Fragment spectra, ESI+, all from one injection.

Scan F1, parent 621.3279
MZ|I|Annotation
70.065|72|C4H8N+
86.096|91|C5H12N+
120.081|70|C8H10N+
126.055|23|
164.070|23|
178.051|24|
238.071|21|
297.122|28|
299.139|65|C17H19N2O3+
346.194|38|
348.207|36|
357.145|64|C19H21N2O5+
358.150|34|
373.175|1000|C20H25N2O5+
373.223|32|
374.179|130|
392.195|23|
406.212|25|
421.234|24|
464.219|161|
465.223|123|
496.243|78|C27H34N3O6+
497.250|70|
589.299|73|C33H41N4O6+ (loss of CH4O)
Interpretation: Ion formula probably C34H45N4O7+. (p = 0.74). It comes off at 228 s.

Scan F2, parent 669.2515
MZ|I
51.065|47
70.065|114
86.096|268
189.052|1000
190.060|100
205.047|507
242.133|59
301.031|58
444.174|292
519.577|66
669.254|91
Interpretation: Fragments with one fitting formula: 86.096 C5H12N+, 70.065 C4H8N+. Commonly read as 86.096 (leucine or isoleucine immonium), though other structures fit. No confident formula. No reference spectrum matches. It comes off at 229 s.

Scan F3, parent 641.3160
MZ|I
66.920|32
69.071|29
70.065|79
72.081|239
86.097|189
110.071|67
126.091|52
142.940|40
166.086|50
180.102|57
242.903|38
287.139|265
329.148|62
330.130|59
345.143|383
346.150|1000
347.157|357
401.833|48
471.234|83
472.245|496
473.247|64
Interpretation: Fragments with one fitting formula: 110.071 C5H8N3+, 86.097 C5H12N+, 72.081 C4H10N+, 70.065 C4H8N+. Commonly read as 86.097 (leucine or isoleucine immonium), though other structures fit. No confident formula. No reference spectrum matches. It comes off at 230 s.

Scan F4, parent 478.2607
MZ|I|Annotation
70.065|280|C4H8N+
81.070|148|C6H9+
86.096|263|C5H12N+
89.060|362|
95.085|244|C7H11+
107.085|147|C8H11+
109.101|108|C8H13+
116.070|109|C5H10NO2+
120.080|220|C8H10N+
122.027|242|C3H8NO2S+
126.022|1000|C2H8NO3S+
130.065|297|C9H8N+
133.085|307|
145.101|241|C11H13+
157.101|107|C12H13+
159.117|263|C12H15+
171.116|116|C13H15+
173.133|111|C13H17+
184.072|286|C9H12O4+•
197.132|290|C15H17+
199.147|283|C15H19+
253.195|311|C19H25+
255.212|267|C19H27+
307.241|385|C23H31+
335.236|377|C24H31O+
353.247|222|C24H33O2+
460.251|116|C26H38NO4S+ (loss of H2O)
478.265|405|precursor
Interpretation: Ion formula probably C26H40NO5S+. (p = 0.74). It comes off at 231 s.

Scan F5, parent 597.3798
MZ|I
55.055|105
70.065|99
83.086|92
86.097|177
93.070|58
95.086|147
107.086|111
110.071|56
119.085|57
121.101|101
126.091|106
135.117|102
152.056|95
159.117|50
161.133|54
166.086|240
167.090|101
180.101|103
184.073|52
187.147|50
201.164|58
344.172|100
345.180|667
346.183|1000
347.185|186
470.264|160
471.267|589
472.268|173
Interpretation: Fragments with one fitting formula: 161.133 C12H17+, 159.117 C12H15+, 135.117 C10H15+, 126.091 C7H12NO+, 121.101 C9H13+, 119.085 C9H11+, 110.071 C5H8N3+, 107.086 C8H11+, 95.086 C7H11+, 93.070 C7H9+, 86.097 C5H12N+, 83.086 C6H11+, 70.065 C4H8N+, 55.055 C4H7+. No confident formula. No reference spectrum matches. It comes off at 232 s.

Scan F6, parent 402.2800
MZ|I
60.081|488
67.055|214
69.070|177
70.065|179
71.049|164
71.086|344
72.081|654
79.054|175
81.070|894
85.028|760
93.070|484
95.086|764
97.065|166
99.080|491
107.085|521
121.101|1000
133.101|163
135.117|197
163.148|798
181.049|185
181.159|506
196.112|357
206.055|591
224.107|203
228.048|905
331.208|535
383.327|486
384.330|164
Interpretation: Fragments with one fitting formula: 163.148 C12H19+, 135.117 C10H15+, 133.101 C10H13+, 121.101 C9H13+, 107.085 C8H11+, 99.080 C6H11O+, 97.065 C6H9O+, 95.086 C7H11+, 93.070 C7H9+, 85.028 C4H5O2+, 81.070 C6H9+, 79.054 C6H7+, 72.081 C4H10N+, 71.086 C5H11+, 71.049 C4H7O+, 70.065 C4H8N+, 69.070 C5H9+, 67.055 C5H7+, 60.081 C3H10N+. Commonly read as 85.028 (the acylcarnitine marker), 70.065 (proline immonium), though other structures fit. No confident formula. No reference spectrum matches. It comes off at 234 s.

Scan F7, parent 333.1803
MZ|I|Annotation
81.070|86|C6H9+
85.028|81|C4H5O2+
93.070|36|
95.048|58|C6H7O+
95.086|89|C7H11+
105.070|37|
107.086|80|C8H11+
109.101|29|
120.081|75|C8H10N+
131.085|28|
145.101|28|
159.116|30|
162.055|151|C9H8NO2+
162.092|35|
165.091|29|
213.102|41|C13H13N2O+
228.124|31|
242.140|29|
243.149|81|C15H19N2O+ (loss of C3H6O3)
245.127|102|C14H17N2O2+ (loss of C4H8O2)
257.165|1000|C16H21N2O+ (loss of C2H4O3)
258.168|105|
260.152|70|
287.115|37|
301.155|296|C17H21N2O3+ (loss of CH4O)
302.163|221|C17H22N2O3+•
315.194|27|
333.176|369|
Interpretation: C18H25N2O4+; most likely C18H24N2O4 as [M+H]+. No structure assigned. (p = 0.71). It comes off at 234 s.

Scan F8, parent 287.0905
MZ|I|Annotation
67.055|67|C5H7+
81.070|133|C6H9+
83.049|49|C5H7O+
83.086|49|
85.029|51|C4H5O2+
93.070|166|C7H9+
95.086|205|
105.070|68|C8H9+
107.086|134|C8H11+
109.101|174|
119.049|56|C8H7O+
119.086|86|C9H11+
121.101|75|
123.116|59|
133.101|77|
135.118|51|
143.085|53|C11H11+
145.101|159|
147.044|626|C9H7O2+
147.117|85|
159.117|86|
161.133|49|
167.034|1000|C8H7O4+
171.117|53|C13H15+
173.132|84|
175.075|60|C11H11O2+
213.162|61|
287.091|930|precursor
Interpretation: Tentatively Sakuranetin, COc1cc(O)c2c(c1)OC(c1ccc(O)cc1)CC2=O or a related isomer (C16H14O5, [M+H]+). (p = 0.58). It comes off at 234 s.
Structure candidates for C16H14O5 [M+H]+, most likely first: Helichrysetin, COc1cc(O)cc(O)c1C(=O)C=Cc1ccc(O)cc1: 0.11 | Sakuranetin, COc1cc(O)c2c(c1)OC(c1ccc(O)cc1)CC2=O: 0.11 | COc1cc(O)cc2c1C(=O)CC(c1ccc(O)cc1)O2: 0.03 | other: 0.75

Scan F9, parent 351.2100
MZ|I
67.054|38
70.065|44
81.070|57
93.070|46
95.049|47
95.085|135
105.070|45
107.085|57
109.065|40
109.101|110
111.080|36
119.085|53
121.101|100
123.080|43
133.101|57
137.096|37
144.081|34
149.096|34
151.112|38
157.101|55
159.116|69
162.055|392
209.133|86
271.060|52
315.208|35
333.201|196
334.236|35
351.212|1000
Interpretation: Precursor loses H2O to 333.201. Tentative formulas, best first: C19H31N2O2S+ (score 0.87, explains 96%). If right, neutral C19H30N2O2S, [M+H]+. If C19H31N2O2S+: fragments: 333.201 C19H29N2OS+, 209.133 C16H17+, 162.055 C9H8NO2+, 159.116 C12H15+, 157.101 C12H13+, 151.112 C10H15O+, 149.096 C10H13O+, 144.081 C10H10N+, 137.096 C9H13O+, 133.101 C10H13+, 123.080 C8H11O+, 121.101 C9H13+, 119.085 C9H11+, 111.080 C7H11O+, 109.101 C8H13+, 109.065 C7H9O+, 107.085 C8H11+, 105.070 C8H9+, 95.085 C7H11+, 95.049 C6H7O+, 93.070 C7H9+, 81.070 C6H9+, 70.065 C4H8N+, 67.054 C5H7+. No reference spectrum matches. It comes off at 236 s.

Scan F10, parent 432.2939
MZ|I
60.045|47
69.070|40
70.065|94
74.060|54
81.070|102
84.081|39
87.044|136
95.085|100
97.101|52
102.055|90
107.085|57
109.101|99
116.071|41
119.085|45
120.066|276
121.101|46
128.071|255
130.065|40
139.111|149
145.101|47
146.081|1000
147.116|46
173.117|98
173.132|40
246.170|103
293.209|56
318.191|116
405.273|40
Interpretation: Tentative formulas, best first: C22H42NO7+ (score 0.57, explains 97%). If C22H42NO7+: assigned ions: 318.191 C15H28NO6+, 246.170 C12H24NO4+, 173.117 C9H17O3+, 147.116 C11H15+, 146.081 C6H12NO3+, 145.101 C11H13+, 139.111 C9H15O+, 128.071 C6H10NO2+, 121.101 C9H13+, 120.066 C4H10NO3+, 119.085 C9H11+, 116.071 C5H10NO2+, 109.101 C8H13+, 107.085 C8H11+, 102.055 C4H8NO2+, 97.101 C7H13+, 95.085 C7H11+, 87.044 C4H7O2+, 81.070 C6H9+, 74.060 C3H8NO+, 70.065 C4H8N+, 69.070 C5H9+, 60.045 C2H6NO+. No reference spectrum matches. It comes off at 237 s.

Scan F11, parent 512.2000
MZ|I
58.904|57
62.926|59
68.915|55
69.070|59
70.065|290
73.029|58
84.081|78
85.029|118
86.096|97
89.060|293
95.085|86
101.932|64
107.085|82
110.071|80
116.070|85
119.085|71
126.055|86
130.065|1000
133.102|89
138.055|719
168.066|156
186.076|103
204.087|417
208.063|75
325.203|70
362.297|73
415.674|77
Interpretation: Fragments with one fitting formula: 168.066 C8H10NO3+, 138.055 C7H8NO2+, 133.102 C10H13+, 130.065 C9H8N+, 126.055 C6H8NO2+, 119.085 C9H11+, 116.070 C5H10NO2+, 110.071 C5H8N3+, 107.085 C8H11+, 95.085 C7H11+, 89.060 C4H9O2+, 86.096 C5H12N+, 85.029 C4H5O2+, 84.081 C5H10N+, 73.029 C3H5O2+, 70.065 C4H8N+, 69.070 C5H9+. Commonly read as 130.065 (indole methylene), 89.060 (polyethylene glycol unit), 70.065 (proline immonium), though other structures fit. No confident formula. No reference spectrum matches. It comes off at 237 s.

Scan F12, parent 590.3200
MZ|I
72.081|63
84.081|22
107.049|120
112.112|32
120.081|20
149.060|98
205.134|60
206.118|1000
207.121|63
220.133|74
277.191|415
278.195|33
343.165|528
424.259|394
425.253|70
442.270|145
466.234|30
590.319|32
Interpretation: Fragments with one fitting formula: 107.049 C7H7O+, 72.081 C4H10N+. No confident formula. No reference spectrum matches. It comes off at 238 s.

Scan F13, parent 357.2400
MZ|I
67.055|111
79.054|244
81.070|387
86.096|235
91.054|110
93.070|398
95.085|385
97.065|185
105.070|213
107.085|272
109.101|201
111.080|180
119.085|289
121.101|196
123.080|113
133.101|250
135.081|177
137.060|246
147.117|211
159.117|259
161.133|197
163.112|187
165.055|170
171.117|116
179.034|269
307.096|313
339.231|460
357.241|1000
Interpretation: Precursor loses H2O to 339.231. Fragments with one fitting formula: 163.112 C11H15O+, 161.133 C12H17+, 159.117 C12H15+, 147.117 C11H15+, 135.081 C9H11O+, 133.101 C10H13+, 123.080 C8H11O+, 121.101 C9H13+, 119.085 C9H11+, 111.080 C7H11O+, 109.101 C8H13+, 107.085 C8H11+, 105.070 C8H9+, 97.065 C6H9O+, 95.085 C7H11+, 93.070 C7H9+, 91.054 C7H7+, 86.096 C5H12N+, 81.070 C6H9+, 79.054 C6H7+, 67.055 C5H7+. Commonly read as 91.054 (benzyl or tropylium), 86.096 (leucine or isoleucine immonium), though other structures fit. No confident formula. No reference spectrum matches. It comes off at 240 s.

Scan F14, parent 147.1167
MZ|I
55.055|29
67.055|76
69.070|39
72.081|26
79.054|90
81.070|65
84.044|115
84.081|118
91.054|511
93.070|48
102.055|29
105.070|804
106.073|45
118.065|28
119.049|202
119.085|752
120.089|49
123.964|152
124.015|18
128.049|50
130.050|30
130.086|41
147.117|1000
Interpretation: Precursor loses C2H4 to 119.085, C3H6 to 105.070, C4H8 to 91.054, C5H8 to 79.054. Fragments with one fitting formula: 119.085 C9H11+, 105.070 C8H9+, 93.070 C7H9+, 91.054 C7H7+, 81.070 C6H9+, 79.054 C6H7+, 67.055 C5H7+. Commonly read as 91.054 (benzyl or tropylium), though other structures fit. No confident formula. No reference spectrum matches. It comes off at 244 s.

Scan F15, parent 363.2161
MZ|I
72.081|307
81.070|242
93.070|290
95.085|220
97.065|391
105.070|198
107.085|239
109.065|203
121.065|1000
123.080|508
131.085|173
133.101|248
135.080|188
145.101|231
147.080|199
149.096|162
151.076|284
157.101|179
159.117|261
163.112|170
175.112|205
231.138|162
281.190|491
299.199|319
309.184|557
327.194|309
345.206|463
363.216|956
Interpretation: Precursor loses H2O to 345.206, 2 H2O to 327.194, 3 H2O to 309.184, CH2O2 + H2O to 299.199. Fragments with one fitting formula: 163.112 C11H15O+, 159.117 C12H15+, 157.101 C12H13+, 151.076 C9H11O2+, 149.096 C10H13O+, 145.101 C11H13+, 135.080 C9H11O+, 133.101 C10H13+, 131.085 C10H11+, 123.080 C8H11O+, 121.065 C8H9O+, 109.065 C7H9O+, 107.085 C8H11+, 105.070 C8H9+, 97.065 C6H9O+, 95.085 C7H11+, 93.070 C7H9+, 81.070 C6H9+, 72.081 C4H10N+. No confident formula. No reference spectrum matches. It comes off at 245 s.

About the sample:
Species: Homo sapiens
Acquired on: Q Exactive
Preparation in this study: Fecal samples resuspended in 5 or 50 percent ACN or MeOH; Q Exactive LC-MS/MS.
Sample metadata: material: feces; extract: 50% methanol
Study: Fecal characterization test dataset
Keywords: feces
Repository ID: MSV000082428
